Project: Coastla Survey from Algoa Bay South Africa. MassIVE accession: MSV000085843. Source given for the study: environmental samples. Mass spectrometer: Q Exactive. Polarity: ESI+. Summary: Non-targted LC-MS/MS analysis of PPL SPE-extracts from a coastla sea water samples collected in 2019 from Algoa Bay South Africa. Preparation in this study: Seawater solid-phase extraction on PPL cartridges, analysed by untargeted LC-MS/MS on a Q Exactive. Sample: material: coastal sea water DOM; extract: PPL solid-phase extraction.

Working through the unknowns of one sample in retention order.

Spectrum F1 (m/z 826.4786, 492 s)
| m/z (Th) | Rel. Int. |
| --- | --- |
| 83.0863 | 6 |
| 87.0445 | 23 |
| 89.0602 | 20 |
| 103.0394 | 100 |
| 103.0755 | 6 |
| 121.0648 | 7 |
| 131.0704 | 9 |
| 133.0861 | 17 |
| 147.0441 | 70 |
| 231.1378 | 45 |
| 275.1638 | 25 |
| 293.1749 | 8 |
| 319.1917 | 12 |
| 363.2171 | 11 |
By mass alone: 133.0861 C6H13O3+, 131.0704 C6H11O3+, 121.0648 C8H9O+, 103.0755 C5H11O2+, 103.0394 C4H7O3+, 89.0602 C4H9O2+, 87.0445 C4H7O2+. Commonly read as 133.0861 (polyethylene glycol unit), 89.0602 (polyethylene glycol unit), though other structures fit. No confident formula. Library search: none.

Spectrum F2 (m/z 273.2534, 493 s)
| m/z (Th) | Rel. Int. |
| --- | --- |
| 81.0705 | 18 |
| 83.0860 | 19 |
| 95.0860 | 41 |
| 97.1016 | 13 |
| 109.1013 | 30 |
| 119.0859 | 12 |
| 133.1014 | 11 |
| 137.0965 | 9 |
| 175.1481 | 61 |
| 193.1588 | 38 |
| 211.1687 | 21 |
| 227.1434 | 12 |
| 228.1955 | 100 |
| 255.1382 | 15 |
Neutral losses: C2H7N to 228.1955. By mass alone: 109.1013 C8H13+, 97.1016 C7H13+, 83.0860 C6H11+. No confident formula. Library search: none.

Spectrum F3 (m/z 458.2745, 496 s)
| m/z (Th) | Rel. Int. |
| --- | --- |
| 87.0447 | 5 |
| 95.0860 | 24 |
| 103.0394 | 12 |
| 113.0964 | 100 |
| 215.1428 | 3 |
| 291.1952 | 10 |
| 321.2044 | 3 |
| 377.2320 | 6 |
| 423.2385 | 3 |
Best ion formula, uncertain: C23H40NO8+.
Fragment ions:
  m/z 377.2320 C22H33O5+ loss of CH7NO3
  m/z 291.1952 C18H27O3+ loss of C5H13NO5
  m/z 113.0964 C7H13O+
  m/z 103.0394 C4H7O3+
  m/z 95.0860 C7H11+
  m/z 87.0447 C4H7O2+

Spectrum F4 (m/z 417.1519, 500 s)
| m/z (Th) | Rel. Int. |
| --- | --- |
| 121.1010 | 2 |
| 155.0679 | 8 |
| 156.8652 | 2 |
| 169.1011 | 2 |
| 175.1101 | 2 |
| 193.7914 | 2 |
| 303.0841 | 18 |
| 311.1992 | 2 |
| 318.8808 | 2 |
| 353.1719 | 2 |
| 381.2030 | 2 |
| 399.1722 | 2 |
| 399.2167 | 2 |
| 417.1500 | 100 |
By mass alone: 169.1011 C13H13+, 121.1010 C9H13+. Formula candidates: C20H26NaO8+ (56% of fragment height). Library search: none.

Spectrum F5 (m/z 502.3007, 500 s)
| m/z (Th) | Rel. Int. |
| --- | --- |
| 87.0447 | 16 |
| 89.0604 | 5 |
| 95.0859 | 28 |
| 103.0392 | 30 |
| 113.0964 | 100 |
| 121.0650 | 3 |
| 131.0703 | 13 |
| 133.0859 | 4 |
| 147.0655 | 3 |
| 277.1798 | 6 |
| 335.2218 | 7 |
Likely formula C25H40O9 ([M+NH4]+, ion C25H44NO9+).
Fragment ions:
  m/z 335.2218 C20H31O4+ loss of C5H13NO5
  m/z 277.1798 C17H25O3+
  m/z 133.0859 C6H13O3+
  m/z 131.0703 C6H11O3+
  m/z 113.0964 C7H13O+
  m/z 103.0392 C4H7O3+
  m/z 95.0859 C7H11+
  m/z 89.0604 C4H9O2+
  m/z 87.0447 C4H7O2+

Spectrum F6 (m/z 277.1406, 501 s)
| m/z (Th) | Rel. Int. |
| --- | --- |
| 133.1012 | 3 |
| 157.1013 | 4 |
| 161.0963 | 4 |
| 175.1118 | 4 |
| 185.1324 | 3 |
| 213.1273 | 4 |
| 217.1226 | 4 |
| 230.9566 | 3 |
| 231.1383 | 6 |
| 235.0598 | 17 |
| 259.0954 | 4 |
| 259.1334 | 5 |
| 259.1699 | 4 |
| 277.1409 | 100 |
Composition C14H22NaO4+; not identified further. This ion alone may not settle the call.

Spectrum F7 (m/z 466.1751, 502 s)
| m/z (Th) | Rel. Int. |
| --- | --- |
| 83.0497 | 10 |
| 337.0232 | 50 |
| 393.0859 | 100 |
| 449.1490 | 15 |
Neutral losses: NH3 to 449.1490. By mass alone: 83.0497 C5H7O+. No confident formula. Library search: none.

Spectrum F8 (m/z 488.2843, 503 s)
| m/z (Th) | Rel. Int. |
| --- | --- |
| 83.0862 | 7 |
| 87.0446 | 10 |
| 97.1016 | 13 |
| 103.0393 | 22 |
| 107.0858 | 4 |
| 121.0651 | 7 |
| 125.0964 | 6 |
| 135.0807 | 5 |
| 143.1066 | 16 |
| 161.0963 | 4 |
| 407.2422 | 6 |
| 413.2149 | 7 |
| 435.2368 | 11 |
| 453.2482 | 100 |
Best ion formula, uncertain: C24H42NO9+.
Fragment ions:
  m/z 453.2482 C24H37O8+ loss of H2O + NH3
  m/z 161.0963 C11H13O+
  m/z 143.1066 C8H15O2+
  m/z 135.0807 C9H11O+
  m/z 125.0964 C8H13O+
  m/z 121.0651 C8H9O+
  m/z 107.0858 C8H11+
  m/z 103.0393 C4H7O3+
  m/z 97.1016 C7H13+
  m/z 87.0446 C4H7O2+
  m/z 83.0862 C6H11+

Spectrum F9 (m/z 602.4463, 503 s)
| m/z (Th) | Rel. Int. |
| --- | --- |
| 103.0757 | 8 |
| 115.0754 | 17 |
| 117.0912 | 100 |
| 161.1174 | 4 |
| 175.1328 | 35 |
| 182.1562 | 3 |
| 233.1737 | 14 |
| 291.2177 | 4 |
Likely formula C29H60O11 ([M+NH4]+, ion C29H64NO11+).
Candidates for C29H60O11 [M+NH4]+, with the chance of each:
  0.13 CC(O)COC(C)COC(C)COC(C)COC(C)COC(C)COC(C)COC(C)COC(C)COCCO (in silico)
  0.07 CC(CO)OCC(C)OCC(C)OCC(C)OCC(C)OCC(C)OCC(C)OCC(C)OCC(C)OCCO (in silico)
  0.06 CCOCC(O)COC(C)COC(C)COC(C)COC(C)COC(C)COC(C)COC(C)COC(C)CO
  0.74 something else
Fragment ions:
  m/z 291.2177 C15H31O5+
  m/z 175.1328 C9H19O3+
  m/z 117.0912 C6H13O2+
  m/z 115.0754 C6H11O2+
  m/z 103.0757 C5H11O2+

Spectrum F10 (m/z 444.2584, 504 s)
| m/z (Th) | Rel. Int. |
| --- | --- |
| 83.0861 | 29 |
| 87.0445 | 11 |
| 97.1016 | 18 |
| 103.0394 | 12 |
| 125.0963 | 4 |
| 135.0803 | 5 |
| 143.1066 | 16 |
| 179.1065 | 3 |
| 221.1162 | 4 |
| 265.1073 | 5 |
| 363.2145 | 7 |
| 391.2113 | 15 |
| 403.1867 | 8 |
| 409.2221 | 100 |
Best ion formula, uncertain: C22H38NO8+.
Fragment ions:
  m/z 409.2221 C22H33O7+ loss of H2O + NH3
  m/z 391.2113 C22H31O6+ loss of 2 H2O + NH3
  m/z 143.1066 C8H15O2+
  m/z 135.0803 C9H11O+
  m/z 125.0963 C8H13O+
  m/z 103.0394 C4H7O3+
  m/z 97.1016 C7H13+
  m/z 87.0445 C4H7O2+
  m/z 83.0861 C6H11+

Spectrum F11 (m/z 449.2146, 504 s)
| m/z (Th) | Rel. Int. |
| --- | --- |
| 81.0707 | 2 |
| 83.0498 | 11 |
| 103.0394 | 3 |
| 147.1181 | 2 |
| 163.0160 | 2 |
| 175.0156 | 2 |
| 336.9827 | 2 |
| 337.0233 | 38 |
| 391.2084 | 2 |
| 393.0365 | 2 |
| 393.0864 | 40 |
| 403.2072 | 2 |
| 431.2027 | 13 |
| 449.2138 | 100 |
Best ion formula, uncertain: C22H34NaO8+.

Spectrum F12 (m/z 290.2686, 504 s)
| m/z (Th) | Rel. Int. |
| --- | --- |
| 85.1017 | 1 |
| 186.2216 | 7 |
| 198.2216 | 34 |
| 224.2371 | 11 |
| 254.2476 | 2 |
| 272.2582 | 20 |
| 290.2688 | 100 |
[M+H]+ of C16H35NO3; a weak lead is 2-(dodecylamino)-2-(hydroxymethyl)propane-1,3-diol, CCCCCCCCCCCCNC(CO)(CO)CO or something close to it.
Candidates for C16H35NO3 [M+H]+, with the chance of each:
  0.66 2-(dodecylamino)-2-(hydroxymethyl)propane-1,3-diol, CCCCCCCCCCCCNC(CO)(CO)CO
  0.34 something else
Fragment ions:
  m/z 290.2688 C16H36NO3+ (precursor)
  m/z 272.2582 C16H34NO2+ loss of H2O
  m/z 254.2476 C16H32NO+ loss of 2 H2O
  m/z 224.2371 C15H30N+ loss of CH6O3
  m/z 198.2216 C13H28N+ loss of C3H8O3
  m/z 186.2216 C12H28N+ loss of C4H8O3

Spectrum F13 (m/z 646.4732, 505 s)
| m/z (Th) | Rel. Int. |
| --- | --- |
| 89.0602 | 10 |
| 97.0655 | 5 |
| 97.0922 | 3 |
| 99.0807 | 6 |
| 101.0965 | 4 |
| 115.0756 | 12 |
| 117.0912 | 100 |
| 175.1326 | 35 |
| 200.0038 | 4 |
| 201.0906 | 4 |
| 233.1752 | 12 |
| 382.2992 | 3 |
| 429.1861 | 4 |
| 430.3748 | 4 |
By mass alone: 117.0912 C6H13O2+, 115.0756 C6H11O2+, 99.0807 C6H11O+, 89.0602 C4H9O2+. No confident formula. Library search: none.

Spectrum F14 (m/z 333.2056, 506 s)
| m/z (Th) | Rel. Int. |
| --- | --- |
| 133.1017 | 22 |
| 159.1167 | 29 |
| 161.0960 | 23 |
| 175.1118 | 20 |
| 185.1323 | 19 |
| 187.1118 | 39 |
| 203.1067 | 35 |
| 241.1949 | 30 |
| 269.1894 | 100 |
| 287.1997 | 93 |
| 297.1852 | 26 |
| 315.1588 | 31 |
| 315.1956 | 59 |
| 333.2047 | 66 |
Likely formula C20H28O4 ([M+H]+, ion C20H29O4+).
Candidates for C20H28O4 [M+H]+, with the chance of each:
  0.15 CC(C)(O)c1ccc2c(c1)C(O)CC1C(C)(C(=O)O)CCCC21C
  0.10 C=CC1(C)CCC2=C(C(=O)CC3C(C)(C(=O)O)CCCC23C)C1O
  0.05 C=CC1(C)C=C2C3OC(=O)C4(CCCC(C)(C)C4C3O)C2(O)CC1
  0.70 something else
Fragment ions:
  m/z 333.2047 C20H29O4+ (precursor)
  m/z 315.1956 C20H27O3+ loss of H2O
  m/z 297.1852 C20H25O2+ loss of 2 H2O
  m/z 241.1949 C18H25+ loss of C2H4O4
  m/z 203.1067 C13H15O2+ loss of C7H14O2
  m/z 187.1118 C13H15O+ loss of C7H14O3
  m/z 185.1323 C14H17+ loss of C6H12O4
  m/z 175.1118 C12H15O+ loss of C8H14O3
  m/z 161.0960 C11H13O+ loss of C9H16O3
  m/z 159.1167 C12H15+ loss of C8H14O4
  m/z 133.1017 C10H13+

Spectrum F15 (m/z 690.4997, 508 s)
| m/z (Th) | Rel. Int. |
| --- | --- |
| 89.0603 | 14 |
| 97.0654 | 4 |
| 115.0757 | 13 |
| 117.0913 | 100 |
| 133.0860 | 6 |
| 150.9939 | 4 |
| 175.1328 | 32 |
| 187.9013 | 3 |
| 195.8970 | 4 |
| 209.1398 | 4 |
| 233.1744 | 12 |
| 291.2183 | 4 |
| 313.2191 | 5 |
Likely formula C33H68O13 ([M+NH4]+, ion C33H72NO13+). A better scan would help confirm this.
Fragment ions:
  m/z 233.1744 C12H25O4+
  m/z 175.1328 C9H19O3+
  m/z 133.0860 C6H13O3+
  m/z 117.0913 C6H13O2+
  m/z 115.0757 C6H11O2+
  m/z 97.0654 C6H9O+
  m/z 89.0603 C4H9O2+
